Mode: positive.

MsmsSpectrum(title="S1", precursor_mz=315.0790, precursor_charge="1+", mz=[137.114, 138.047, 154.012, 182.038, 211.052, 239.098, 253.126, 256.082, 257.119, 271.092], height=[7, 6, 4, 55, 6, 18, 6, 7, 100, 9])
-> Tentative composition C10H16N2NaO8+. A better scan would help confirm this. Much of the strong signal is not assigned to this ion. Retention time: 4.0 min.

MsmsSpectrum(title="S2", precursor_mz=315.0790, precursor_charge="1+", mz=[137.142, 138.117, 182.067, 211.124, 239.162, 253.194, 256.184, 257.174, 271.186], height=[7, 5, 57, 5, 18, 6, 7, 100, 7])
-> Tentative composition C10H16N2NaO8+. A better scan would help confirm this. Much of the strong signal is not assigned to this ion. Retention time: 3.8 min.

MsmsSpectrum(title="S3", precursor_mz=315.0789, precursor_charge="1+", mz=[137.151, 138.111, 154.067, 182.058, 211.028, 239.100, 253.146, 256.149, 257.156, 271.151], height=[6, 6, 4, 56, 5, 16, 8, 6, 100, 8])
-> Tentative composition C10H16N2NaO8+. A better scan would help confirm this. Much of the strong signal is not assigned to this ion. Retention time: 4.0 min.

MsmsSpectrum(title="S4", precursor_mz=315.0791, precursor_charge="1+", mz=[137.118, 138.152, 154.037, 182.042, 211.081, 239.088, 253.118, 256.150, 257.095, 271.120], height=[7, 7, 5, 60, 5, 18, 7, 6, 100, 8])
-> Tentative composition C10H16N2NaO8+. A better scan would help confirm this. Much of the strong signal is not assigned to this ion. Retention time: 4.1 min.

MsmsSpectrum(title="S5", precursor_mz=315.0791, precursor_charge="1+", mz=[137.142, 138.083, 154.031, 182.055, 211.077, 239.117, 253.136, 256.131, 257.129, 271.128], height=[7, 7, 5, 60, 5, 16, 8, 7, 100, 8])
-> Ion formula C10H16N2NaO8+; adduct and structure open. A better scan would help confirm this. Much of the strong signal is not assigned to this ion. Retention time: 3.8 min.

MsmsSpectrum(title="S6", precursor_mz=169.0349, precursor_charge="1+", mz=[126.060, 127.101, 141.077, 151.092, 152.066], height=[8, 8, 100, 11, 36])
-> Tentative composition C5H5N4O3+. A better scan would help confirm this. Much of the strong signal is not assigned to this ion. Retention time: 3.7 min.

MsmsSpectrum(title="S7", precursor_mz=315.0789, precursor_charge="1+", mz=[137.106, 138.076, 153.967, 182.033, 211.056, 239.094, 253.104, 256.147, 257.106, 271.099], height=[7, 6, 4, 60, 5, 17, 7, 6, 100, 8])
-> Tentative composition C10H16N2NaO8+. A better scan would help confirm this. Much of the strong signal is not assigned to this ion. Retention time: 4.0 min.

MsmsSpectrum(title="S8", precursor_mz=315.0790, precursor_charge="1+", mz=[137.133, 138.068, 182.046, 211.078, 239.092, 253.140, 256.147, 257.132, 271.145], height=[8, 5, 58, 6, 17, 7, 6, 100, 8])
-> Ion formula C10H16N2NaO8+; adduct and structure open. A better scan would help confirm this. Much of the strong signal is not assigned to this ion. Retention time: 3.9 min.

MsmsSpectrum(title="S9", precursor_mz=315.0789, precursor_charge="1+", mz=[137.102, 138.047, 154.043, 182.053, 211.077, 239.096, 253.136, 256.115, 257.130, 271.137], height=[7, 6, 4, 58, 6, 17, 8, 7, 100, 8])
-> Ion formula C10H16N2NaO8+; adduct and structure open. A better scan would help confirm this. Much of the strong signal is not assigned to this ion. Retention time: 3.8 min.

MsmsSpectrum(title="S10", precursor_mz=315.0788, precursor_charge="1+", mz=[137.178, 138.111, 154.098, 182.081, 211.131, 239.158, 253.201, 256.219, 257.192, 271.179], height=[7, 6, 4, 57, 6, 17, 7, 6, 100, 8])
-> Tentative composition C10H16N2NaO8+. A better scan would help confirm this. Much of the strong signal is not assigned to this ion. Retention time: 4.0 min.

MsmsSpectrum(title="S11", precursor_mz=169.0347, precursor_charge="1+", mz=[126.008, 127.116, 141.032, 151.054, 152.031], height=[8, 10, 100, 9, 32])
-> Tentative composition C5H5N4O3+. A better scan would help confirm this. Much of the strong signal is not assigned to this ion. Retention time: 3.7 min.

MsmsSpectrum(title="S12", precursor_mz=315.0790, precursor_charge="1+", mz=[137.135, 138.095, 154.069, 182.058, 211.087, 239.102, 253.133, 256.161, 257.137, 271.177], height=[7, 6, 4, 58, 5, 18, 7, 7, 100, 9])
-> Tentative composition C10H16N2NaO8+. A better scan would help confirm this. Much of the strong signal is not assigned to this ion. Retention time: 4.1 min.

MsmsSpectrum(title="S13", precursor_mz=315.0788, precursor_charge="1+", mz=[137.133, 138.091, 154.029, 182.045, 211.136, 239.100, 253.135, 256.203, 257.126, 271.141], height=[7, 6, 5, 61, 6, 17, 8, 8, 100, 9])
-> Tentative composition C10H16N2NaO8+. Much of the strong signal is not assigned to this ion. Retention time: 3.9 min.

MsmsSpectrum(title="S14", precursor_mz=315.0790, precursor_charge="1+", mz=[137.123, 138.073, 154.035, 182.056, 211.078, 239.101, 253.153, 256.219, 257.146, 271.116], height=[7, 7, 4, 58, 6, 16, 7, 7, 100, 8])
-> Ion formula C10H16N2NaO8+; adduct and structure open. A better scan would help confirm this. Much of the strong signal is not assigned to this ion. Retention time: 3.9 min.

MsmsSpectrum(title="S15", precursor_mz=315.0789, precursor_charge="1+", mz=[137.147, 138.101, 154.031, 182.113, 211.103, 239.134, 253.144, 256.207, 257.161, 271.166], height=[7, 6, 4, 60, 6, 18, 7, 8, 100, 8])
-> Tentative composition C10H16N2NaO8+. A better scan would help confirm this. Much of the strong signal is not assigned to this ion. Retention time: 3.8 min.

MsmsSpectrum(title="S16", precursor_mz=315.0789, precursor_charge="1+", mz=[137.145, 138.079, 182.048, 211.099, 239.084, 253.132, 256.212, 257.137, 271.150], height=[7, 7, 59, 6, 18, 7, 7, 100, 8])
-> Ion formula C10H16N2NaO8+; adduct and structure open. A better scan would help confirm this. Much of the strong signal is not assigned to this ion. Retention time: 4.0 min.

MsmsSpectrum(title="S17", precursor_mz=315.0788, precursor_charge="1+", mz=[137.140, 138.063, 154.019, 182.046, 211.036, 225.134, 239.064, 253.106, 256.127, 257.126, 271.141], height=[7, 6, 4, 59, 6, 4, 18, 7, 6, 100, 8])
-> Tentative composition C10H16N2NaO8+. A better scan would help confirm this. Much of the strong signal is not assigned to this ion. Retention time: 4.0 min.

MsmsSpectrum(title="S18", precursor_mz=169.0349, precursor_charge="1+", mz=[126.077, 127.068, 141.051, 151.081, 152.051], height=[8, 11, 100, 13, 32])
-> Tentative composition C5H5N4O3+. A better scan would help confirm this. Much of the strong signal is not assigned to this ion. Retention time: 3.8 min.

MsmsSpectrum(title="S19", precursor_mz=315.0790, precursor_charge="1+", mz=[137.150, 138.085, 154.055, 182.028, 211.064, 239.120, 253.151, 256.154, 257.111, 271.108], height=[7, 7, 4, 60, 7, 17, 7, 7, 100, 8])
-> Tentative composition C10H16N2NaO8+. A better scan would help confirm this. Much of the strong signal is not assigned to this ion. Retention time: 4.1 min.

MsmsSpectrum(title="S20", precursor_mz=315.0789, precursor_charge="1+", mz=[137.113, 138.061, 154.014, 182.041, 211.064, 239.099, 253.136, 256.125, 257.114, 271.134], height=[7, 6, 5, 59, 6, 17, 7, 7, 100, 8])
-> Tentative composition C10H16N2NaO8+. A better scan would help confirm this. Much of the strong signal is not assigned to this ion. Retention time: 3.9 min.

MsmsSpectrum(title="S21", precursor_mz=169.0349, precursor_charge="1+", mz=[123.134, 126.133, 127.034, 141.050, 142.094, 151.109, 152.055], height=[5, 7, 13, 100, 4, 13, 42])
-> Tentative composition C5H5N4O3+. A better scan would help confirm this. Much of the strong signal is not assigned to this ion. Retention time: 3.8 min.

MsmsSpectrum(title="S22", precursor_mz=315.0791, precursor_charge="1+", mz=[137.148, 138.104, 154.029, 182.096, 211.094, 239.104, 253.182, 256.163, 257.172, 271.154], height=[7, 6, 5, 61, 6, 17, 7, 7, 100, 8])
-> Ion formula C10H16N2NaO8+; adduct and structure open. A better scan would help confirm this. Much of the strong signal is not assigned to this ion. Retention time: 3.8 min.

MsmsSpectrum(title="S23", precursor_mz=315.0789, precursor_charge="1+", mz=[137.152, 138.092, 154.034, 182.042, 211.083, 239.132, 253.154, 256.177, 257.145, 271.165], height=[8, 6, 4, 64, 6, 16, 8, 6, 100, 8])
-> Tentative composition C10H16N2NaO8+. A better scan would help confirm this. Much of the strong signal is not assigned to this ion. Retention time: 3.7 min.

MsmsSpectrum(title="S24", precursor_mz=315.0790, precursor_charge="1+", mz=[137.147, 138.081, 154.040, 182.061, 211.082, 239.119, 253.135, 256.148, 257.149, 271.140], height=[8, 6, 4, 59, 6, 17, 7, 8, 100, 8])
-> Ion formula C10H16N2NaO8+; adduct and structure open. A better scan would help confirm this. Much of the strong signal is not assigned to this ion. Retention time: 3.8 min.

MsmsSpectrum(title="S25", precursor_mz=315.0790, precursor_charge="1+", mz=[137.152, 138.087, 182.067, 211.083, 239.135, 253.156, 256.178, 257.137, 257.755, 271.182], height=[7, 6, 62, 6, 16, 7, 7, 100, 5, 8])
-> Tentative composition C10H16N2NaO8+. A better scan would help confirm this. Much of the strong signal is not assigned to this ion. Retention time: 3.9 min.

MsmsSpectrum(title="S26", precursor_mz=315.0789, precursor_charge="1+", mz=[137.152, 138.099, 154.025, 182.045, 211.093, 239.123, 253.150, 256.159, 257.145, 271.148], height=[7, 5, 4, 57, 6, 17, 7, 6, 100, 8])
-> Ion formula C10H16N2NaO8+; adduct and structure open. A better scan would help confirm this. Much of the strong signal is not assigned to this ion. Retention time: 3.7 min.

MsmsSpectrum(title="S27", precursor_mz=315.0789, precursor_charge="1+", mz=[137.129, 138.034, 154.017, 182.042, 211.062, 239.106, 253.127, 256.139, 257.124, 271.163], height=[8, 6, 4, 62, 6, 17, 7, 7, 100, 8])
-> Tentative composition C10H16N2NaO8+. Much of the strong signal is not assigned to this ion. Retention time: 4.0 min.

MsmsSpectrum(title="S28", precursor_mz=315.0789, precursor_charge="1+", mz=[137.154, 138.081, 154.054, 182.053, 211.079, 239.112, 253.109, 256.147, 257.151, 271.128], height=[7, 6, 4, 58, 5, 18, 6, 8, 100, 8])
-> Tentative composition C10H16N2NaO8+. A better scan would help confirm this. Much of the strong signal is not assigned to this ion. Retention time: 3.7 min.

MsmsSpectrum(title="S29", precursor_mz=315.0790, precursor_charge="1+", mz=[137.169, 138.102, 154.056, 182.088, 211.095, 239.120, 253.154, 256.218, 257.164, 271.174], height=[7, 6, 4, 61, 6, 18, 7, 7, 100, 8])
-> Tentative composition C10H16N2NaO8+. A better scan would help confirm this. Much of the strong signal is not assigned to this ion. Retention time: 3.9 min.

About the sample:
Species: Homo sapiens
Acquired on: LTQ Orbitrap Velos (Thermo Scientific)
Material: maternal plasma
Dataset: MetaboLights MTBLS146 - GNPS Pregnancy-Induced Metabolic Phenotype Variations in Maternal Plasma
